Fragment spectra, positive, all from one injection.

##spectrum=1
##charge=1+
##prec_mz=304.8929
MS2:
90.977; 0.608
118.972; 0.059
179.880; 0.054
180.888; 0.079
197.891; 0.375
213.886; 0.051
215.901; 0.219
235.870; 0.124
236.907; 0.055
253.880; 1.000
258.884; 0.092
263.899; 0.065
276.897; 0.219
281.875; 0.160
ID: Reads as inorganic or metal-containing ion. (p = 0.80). RT = 4.3 min

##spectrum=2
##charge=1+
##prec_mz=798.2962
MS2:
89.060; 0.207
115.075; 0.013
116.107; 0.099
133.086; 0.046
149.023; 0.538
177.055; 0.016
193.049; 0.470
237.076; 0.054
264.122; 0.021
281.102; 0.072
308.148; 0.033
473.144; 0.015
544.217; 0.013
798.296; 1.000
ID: Fragments with one fitting formula: 133.086 C6H13O3+, 116.107 C6H14NO+, 89.060 C4H9O2+. Often a marker: 89.060 (polyethylene glycol unit); isomers are possible. RT = 4.8 min

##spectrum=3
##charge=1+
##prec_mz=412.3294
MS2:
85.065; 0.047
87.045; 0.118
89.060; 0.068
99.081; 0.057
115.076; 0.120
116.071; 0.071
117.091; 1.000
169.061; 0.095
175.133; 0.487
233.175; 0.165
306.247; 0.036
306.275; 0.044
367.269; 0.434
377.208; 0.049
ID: Fragments with one fitting formula: 169.061 C7H9N2O3+, 117.091 C6H13O2+, 116.071 C5H10NO2+, 115.076 C6H11O2+, 99.081 C6H11O+, 89.060 C4H9O2+, 87.045 C4H7O2+. RT = 4.6 min

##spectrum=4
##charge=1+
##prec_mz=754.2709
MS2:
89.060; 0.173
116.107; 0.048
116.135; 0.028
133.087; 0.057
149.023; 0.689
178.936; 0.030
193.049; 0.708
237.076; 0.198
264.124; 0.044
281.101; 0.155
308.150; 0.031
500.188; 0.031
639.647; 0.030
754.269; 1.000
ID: Fragments with one fitting formula: 133.087 C6H13O3+, 116.107 C6H14NO+, 89.060 C4H9O2+. Often a marker: 89.060 (polyethylene glycol unit); isomers are possible. Ranked ion formulas (unconfirmed): C38H44NO15+, score 0.49. RT = 4.8 min

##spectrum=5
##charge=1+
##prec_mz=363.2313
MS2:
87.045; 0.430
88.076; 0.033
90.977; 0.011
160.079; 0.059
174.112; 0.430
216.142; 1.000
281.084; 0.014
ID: Fragments with one fitting formula: 87.045 C4H7O2+. Ranked ion formulas (unconfirmed): C17H35N2O4S+, score 0.33. RT = 4.8 min

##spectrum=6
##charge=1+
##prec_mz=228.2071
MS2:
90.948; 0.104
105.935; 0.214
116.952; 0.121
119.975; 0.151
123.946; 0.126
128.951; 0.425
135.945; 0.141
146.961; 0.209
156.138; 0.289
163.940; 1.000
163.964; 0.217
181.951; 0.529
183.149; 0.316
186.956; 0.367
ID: Reads as inorganic or metal-containing ion. This scan alone may not settle the call. (p = 0.78). RT = 4.6 min

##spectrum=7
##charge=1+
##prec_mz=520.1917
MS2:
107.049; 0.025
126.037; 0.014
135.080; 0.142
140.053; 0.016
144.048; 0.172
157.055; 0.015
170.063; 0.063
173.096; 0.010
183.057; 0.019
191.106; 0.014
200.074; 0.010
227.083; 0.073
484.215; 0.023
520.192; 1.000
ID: Losses from the precursor: HCl to 484.215. Fragments with one fitting formula: 135.080 C9H11O+, 107.049 C7H7O+. RT = 4.9 min

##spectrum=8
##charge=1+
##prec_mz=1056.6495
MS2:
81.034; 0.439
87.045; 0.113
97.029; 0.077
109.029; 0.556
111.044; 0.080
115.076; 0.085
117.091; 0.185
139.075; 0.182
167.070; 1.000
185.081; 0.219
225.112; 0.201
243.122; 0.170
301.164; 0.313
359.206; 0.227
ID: Fragments with one fitting formula: 117.091 C6H13O2+, 115.076 C6H11O2+, 111.044 C6H7O2+, 109.029 C6H5O2+, 97.029 C5H5O2+, 87.045 C4H7O2+, 81.034 C5H5O+. RT = 4.7 min

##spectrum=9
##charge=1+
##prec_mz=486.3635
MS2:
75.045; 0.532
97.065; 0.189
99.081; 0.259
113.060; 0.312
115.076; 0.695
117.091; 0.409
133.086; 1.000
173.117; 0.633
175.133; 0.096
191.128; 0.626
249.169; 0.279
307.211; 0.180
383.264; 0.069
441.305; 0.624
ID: Best ion formula, uncertain: C23H52NO9+. (p = 0.65). RT = 4.4 min.
Fragment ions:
  75.045: C3H7O2+
  97.065: C6H9O+
  99.081: C6H11O+
  113.060: C6H9O2+
  115.076: C6H11O2+
  117.091: C6H13O2+
  133.086: C6H13O3+
  173.117: C9H17O3+
  175.133: C9H19O3+
  191.128: C9H19O4+
  249.169: C12H25O5+
  383.264: C18H39O8+
  441.305: C21H45O9+ (loss of C2H7N)

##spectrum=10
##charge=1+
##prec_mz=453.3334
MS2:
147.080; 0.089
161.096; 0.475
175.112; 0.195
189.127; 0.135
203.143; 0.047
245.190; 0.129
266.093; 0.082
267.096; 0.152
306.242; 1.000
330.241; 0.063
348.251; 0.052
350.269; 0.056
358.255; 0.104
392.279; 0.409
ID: Ranked ion formulas (unconfirmed): C25H45N2O5+, score 0.15. RT = 4.5 min

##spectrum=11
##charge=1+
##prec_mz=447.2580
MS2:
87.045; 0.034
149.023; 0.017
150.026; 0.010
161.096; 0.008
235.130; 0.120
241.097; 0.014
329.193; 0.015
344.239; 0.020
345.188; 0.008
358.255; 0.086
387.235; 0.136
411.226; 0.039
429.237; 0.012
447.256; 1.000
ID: Fragments with one fitting formula: 87.045 C4H7O2+. RT = 4.7 min

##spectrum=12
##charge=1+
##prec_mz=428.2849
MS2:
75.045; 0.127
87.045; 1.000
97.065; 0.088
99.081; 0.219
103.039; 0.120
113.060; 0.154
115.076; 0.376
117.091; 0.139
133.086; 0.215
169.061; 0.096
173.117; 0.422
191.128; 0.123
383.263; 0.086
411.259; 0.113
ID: Losses from the precursor: NH3 to 411.259. Ranked ion formulas (unconfirmed): C19H42NO9+, score 0.86. Top candidate: [M+NH4]+ of C19H38O9. Assuming C19H42NO9+: assigned ions: 411.259 C19H39O9+, 383.263 C18H39O8+, 191.128 C9H19O4+, 173.117 C9H17O3+, 133.086 C6H13O3+, 117.091 C6H13O2+, 115.076 C6H11O2+, 113.060 C6H9O2+, 103.039 C4H7O3+, 99.081 C6H11O+, 97.065 C6H9O+, 87.045 C4H7O2+, 75.045 C3H7O2+. RT = 4.6 min

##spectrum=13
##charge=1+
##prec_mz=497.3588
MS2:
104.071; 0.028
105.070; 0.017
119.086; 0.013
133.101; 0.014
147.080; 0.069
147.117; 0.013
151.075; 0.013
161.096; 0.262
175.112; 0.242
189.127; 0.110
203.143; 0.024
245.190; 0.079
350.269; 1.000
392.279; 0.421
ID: Likely formula C27H48N2O6 ([M+H]+, ion C27H49N2O6+). (p = 0.72). RT = 4.6 min.
Fragment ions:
  147.080: C10H11O+
  161.096: C11H13O+
  175.112: C12H15O+
  189.127: C13H17O+
  245.190: C17H25O+
  350.269: C21H36NO3+
  392.279: C23H38NO4+
Structure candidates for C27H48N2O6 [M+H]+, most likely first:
  CCCCCCCCCc1cc(CN(CCO)CCO)c(O)c(CN(CCO)CCOC(C)=O)c1 (in silico): 0.19
  not listed: 0.81

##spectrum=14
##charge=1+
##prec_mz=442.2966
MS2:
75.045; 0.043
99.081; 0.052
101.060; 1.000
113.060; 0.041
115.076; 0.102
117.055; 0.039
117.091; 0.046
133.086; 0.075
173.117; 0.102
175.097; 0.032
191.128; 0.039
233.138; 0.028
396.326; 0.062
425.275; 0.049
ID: Fragments with one fitting formula: 133.086 C6H13O3+, 115.076 C6H11O2+, 101.060 C5H9O2+, 99.081 C6H11O+. Ranked ion formulas (unconfirmed): C27H40NO4+, score 0.29; C24H44NO4S+, score 0.09. RT = 4.7 min

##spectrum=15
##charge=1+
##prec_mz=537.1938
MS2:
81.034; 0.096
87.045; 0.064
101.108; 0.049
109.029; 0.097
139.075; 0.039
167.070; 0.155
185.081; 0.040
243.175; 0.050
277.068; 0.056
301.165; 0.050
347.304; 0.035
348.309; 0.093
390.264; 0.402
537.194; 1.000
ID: Likely formula C24H34O12 ([M+Na]+, ion C24H34NaO12+). Another ion of the same compound would help confirm this. (p = 0.81). RT = 4.9 min.
Fragment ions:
  81.034: C5H5O+
  87.045: C4H7O2+
  109.029: C6H5O2+
  139.075: C8H11O2+
  167.070: C9H11O3+
  185.081: C9H13O4+
  243.175: C17H23O+
  277.068: C12H14NaO6+
  301.165: C15H25O6+
  537.194: C24H34NaO12+ precursor

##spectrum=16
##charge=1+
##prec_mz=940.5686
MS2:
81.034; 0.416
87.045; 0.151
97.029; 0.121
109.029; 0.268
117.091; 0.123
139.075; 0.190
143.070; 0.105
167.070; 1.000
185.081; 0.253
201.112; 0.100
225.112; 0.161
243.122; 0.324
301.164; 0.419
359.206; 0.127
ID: Fragments with one fitting formula: 143.070 C7H11O3+, 117.091 C6H13O2+, 109.029 C6H5O2+, 97.029 C5H5O2+, 87.045 C4H7O2+, 81.034 C5H5O+. RT = 4.3 min

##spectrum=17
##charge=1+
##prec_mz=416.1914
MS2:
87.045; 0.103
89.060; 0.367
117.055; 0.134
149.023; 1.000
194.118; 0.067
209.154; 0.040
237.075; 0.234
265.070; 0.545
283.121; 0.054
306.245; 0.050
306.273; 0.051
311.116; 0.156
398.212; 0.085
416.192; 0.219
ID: Ranked ion formulas (unconfirmed): C19H30NO9+, score 0.51. Top candidate: [M+NH4]+ of C19H26O9. Assuming C19H30NO9+: main product ions: 237.075 C12H13O5+, 209.154 C13H21O2+, 194.118 C11H16NO2+, 149.023 C8H5O3+, 117.055 C5H9O3+, 89.060 C4H9O2+, 87.045 C4H7O2+. RT = 4.5 min

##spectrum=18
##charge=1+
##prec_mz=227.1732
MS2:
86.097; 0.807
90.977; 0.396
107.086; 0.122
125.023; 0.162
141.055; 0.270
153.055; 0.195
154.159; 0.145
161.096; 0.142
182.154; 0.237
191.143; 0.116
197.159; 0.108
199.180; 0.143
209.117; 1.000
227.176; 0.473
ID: Likely formula C12H22N2O2 ([M+H]+, ion C12H23N2O2+). RT = 4.4 min

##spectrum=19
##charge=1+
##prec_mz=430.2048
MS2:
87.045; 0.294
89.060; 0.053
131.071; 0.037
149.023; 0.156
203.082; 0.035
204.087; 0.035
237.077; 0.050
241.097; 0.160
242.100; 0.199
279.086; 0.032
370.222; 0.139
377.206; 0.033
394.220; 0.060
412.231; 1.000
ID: Fragments with one fitting formula: 89.060 C4H9O2+, 87.045 C4H7O2+. RT = 4.9 min

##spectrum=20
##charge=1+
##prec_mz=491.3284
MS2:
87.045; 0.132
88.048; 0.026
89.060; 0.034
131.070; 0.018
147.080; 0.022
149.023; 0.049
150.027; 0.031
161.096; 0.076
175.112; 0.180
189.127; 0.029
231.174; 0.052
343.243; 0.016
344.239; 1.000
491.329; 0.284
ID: Fragments with one fitting formula: 87.045 C4H7O2+. Ranked ion formulas (unconfirmed): C31H43N2O3+, score 0.10. RT = 4.8 min

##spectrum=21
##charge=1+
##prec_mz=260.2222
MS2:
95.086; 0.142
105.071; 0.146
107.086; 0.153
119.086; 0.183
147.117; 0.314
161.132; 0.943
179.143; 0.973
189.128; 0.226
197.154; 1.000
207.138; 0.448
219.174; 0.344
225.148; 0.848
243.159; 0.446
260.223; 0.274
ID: Best ion formula, uncertain: C14H30NO3+. The call may need more than this one scan. (p = 0.63). RT = 4.8 min.
Fragment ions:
  95.086: C7H11+
  105.071: C8H9+
  107.086: C8H11+
  119.086: C9H11+
  147.117: C11H15+
  161.132: C12H17+ (loss of C2H13NO3)
  179.143: C12H19O+ (loss of C2H11NO2)
  197.154: C12H21O2+ (loss of C2H9NO)
  260.223: C14H30NO3+ precursor

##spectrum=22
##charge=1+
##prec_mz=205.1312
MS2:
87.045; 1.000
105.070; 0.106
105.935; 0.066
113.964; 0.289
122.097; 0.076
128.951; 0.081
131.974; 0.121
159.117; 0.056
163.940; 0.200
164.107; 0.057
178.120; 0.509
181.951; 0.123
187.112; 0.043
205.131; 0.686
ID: Reads as inorganic or metal-containing ion. This scan alone may not settle the call. (p = 0.78). RT = 4.6 min

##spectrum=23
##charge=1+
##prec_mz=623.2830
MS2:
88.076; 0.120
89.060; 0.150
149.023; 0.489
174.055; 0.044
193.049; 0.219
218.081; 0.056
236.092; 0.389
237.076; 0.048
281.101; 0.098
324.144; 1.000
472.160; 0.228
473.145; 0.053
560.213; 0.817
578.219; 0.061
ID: Fragments with one fitting formula: 89.060 C4H9O2+, 88.076 C4H10NO+. Often a marker: 89.060 (polyethylene glycol unit); isomers are possible. RT = 4.4 min

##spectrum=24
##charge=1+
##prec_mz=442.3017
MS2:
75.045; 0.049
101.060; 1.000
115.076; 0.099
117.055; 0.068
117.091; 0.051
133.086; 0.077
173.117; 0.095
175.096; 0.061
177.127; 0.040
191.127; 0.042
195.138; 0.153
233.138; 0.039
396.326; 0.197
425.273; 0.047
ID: Likely formula C20H40O9 ([M+NH4]+, ion C20H44NO9+). (p = 0.85). RT = 4.7 min.
Fragment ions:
  75.045: C3H7O2+
  101.060: C5H9O2+
  115.076: C6H11O2+
  117.055: C5H9O3+
  117.091: C6H13O2+
  133.086: C6H13O3+
  173.117: C9H17O3+
  175.096: C8H15O4+
  177.127: C12H17O+
  191.127: C9H19O4+
  195.138: C12H19O2+
  425.273: C20H41O9+ (loss of NH3)

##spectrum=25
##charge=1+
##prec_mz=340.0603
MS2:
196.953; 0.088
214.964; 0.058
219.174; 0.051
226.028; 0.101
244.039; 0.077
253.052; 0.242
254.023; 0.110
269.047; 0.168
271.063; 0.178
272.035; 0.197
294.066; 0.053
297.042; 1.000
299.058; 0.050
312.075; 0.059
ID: Likely iron adduct ion: FeC14H20O6+. (p = 0.77). RT = 4.4 min

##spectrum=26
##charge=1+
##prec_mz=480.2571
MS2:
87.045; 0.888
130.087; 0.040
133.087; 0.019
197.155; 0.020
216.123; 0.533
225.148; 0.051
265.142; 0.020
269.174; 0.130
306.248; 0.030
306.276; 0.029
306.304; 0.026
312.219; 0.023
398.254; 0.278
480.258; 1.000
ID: Best ion formula, uncertain: C23H39NNaO8+. Another ion of the same compound would help confirm this. (p = 0.69). RT = 4.4 min.
Fragment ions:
  87.045: C4H7O2+
  130.087: C6H12NO2+
  216.123: C10H18NO4+
  225.148: C13H21O3+
  269.174: C15H25O4+
  398.254: C21H36NO6+ (loss of C2H3NaO2)
  480.258: C23H39NNaO8+ precursor

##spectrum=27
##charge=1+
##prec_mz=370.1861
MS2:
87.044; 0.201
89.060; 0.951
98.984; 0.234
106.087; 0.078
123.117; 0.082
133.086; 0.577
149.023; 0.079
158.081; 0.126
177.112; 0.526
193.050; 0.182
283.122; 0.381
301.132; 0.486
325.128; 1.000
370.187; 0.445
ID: Losses from the precursor: C2H7N to 325.128. Ranked ion formulas (unconfirmed): C18H28NO7+, score 0.77. Assuming C18H28NO7+: main product ions: 325.128 C16H21O7+, 193.050 C10H9O4+, 177.112 C8H17O4+, 158.081 C7H12NO3+, 149.023 C8H5O3+, 133.086 C6H13O3+, 123.117 C9H15+, 89.060 C4H9O2+, 87.044 C4H7O2+. RT = 4.9 min

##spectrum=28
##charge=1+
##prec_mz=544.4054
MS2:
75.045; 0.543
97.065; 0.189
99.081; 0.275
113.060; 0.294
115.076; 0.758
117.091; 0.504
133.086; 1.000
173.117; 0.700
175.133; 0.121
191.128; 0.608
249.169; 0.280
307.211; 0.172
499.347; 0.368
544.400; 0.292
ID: Likely formula C26H54O10 ([M+NH4]+, ion C26H58NO10+). (p = 0.86). RT = 4.7 min.
Fragment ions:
  75.045: C3H7O2+
  97.065: C6H9O+
  99.081: C6H11O+
  113.060: C6H9O2+
  115.076: C6H11O2+
  117.091: C6H13O2+
  133.086: C6H13O3+
  173.117: C9H17O3+
  175.133: C9H19O3+
  191.128: C9H19O4+
  249.169: C12H25O5+
  499.347: C24H51O10+ (loss of C2H7N)
  544.400: C26H58NO10+ precursor

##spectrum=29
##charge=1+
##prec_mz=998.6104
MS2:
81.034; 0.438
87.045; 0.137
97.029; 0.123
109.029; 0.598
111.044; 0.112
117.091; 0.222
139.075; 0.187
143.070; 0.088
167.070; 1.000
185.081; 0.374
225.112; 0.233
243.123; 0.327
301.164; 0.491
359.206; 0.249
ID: Fragments with one fitting formula: 143.070 C7H11O3+, 117.091 C6H13O2+, 111.044 C6H7O2+, 109.029 C6H5O2+, 97.029 C5H5O2+, 87.045 C4H7O2+, 81.034 C5H5O+. RT = 4.7 min

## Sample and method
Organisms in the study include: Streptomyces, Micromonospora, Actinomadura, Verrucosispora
MS platform: Q Exactive
Medium: medium A1
Material: bacterial culture crude extract
Method: Q Exactive, C18, positive mode
Strain: PTE-006
Time: 7 days
Extract: ethyl acetate
Dataset: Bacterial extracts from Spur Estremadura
